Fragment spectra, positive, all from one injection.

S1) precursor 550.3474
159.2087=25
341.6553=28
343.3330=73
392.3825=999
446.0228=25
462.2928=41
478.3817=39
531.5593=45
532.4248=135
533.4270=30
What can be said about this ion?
Tentative composition C27H53NO8P+. This scan alone may not settle the call. Observed at 25.0 min.

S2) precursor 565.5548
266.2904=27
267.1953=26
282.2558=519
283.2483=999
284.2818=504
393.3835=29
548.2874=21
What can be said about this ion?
Tentative composition C36H71N2O2+. The selected precursor is its M+2 isotope peak. Observed at 25.0 min.

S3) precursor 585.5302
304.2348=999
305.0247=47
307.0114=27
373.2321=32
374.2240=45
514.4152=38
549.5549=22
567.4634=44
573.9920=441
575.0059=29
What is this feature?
Composition C36H70N2NaO2+; not identified further. This ion alone may not settle the call. Observed at 25.0 min.

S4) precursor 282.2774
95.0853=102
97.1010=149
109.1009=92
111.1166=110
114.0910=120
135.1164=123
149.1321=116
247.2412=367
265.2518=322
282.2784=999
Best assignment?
Tentatively the lipid FA 18:1 amide (C18H35NO, [M+H]+). Observed at 24.3 min.
Annotated peaks: 95.0853: C7H11+; 97.1010: C7H13+; 109.1009: C8H13+; 111.1166: C8H15+; 114.0910: C6H12NO+; 135.1164: C10H15+; 149.1321: C11H17+; 247.2412: C18H31+ (loss of H2O + NH3); 265.2518: C18H33O+ (loss of NH3); 282.2784: C18H36NO+ precursor

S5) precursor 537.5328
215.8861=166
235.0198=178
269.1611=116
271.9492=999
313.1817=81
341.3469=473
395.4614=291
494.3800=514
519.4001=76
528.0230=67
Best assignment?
Likely siloxane background ion. This scan alone may not settle the call. Observed at 24.4 min.

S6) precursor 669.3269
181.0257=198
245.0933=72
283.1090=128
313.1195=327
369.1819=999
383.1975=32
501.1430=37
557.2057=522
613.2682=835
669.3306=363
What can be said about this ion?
Neutral losses: C4H8 to 613.2682. Formula candidates: C41H46N2NaO5+ (score 0.24, explains 100%). Observed at 24.6 min.

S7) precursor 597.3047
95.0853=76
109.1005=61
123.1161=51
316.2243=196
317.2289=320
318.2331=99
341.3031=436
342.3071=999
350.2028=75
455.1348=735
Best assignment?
Small ions: 123.1161 C9H15+, 109.1005 C8H13+, 95.0853 C7H11+. Observed at 24.0 min.

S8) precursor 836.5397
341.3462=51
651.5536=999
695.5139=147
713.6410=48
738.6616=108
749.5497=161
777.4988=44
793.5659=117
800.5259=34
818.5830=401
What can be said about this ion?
Tentative composition C46H79NO10P+. Likely class: Glycerophospholipids. This scan alone may not settle the call. Observed at 24.9 min.
Annotated peaks: 651.5536: C40H75O6+; 695.5139: C44H72O4P+; 749.5497: C44H78O7P+ (loss of C2HNO3)

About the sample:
Organism or sample type: Mus musculus
Acquired on: LTQ Orbitrap Velos
Preparation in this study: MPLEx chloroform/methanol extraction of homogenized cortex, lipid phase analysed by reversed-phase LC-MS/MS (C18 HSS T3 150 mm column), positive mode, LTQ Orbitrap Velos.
Study design: Lipidomics of C57BL/6J mouse cortex after infection with wild-type West Nile virus, an E218A mutant, or mock inoculation with PBS. Samples were collected at 1, 2, 4 and 6 days after infection with 5 mice per group.
Extract: MPLEx chloroform/methanol, lipid phase
Treatment: West Nile virus E218A mutant
Time: 2 days
Strain: C57BL/6J
Material: brain cortex
Method: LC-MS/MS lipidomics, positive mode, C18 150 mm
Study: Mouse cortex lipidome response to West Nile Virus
Tags: omics, lipidomics, WNV
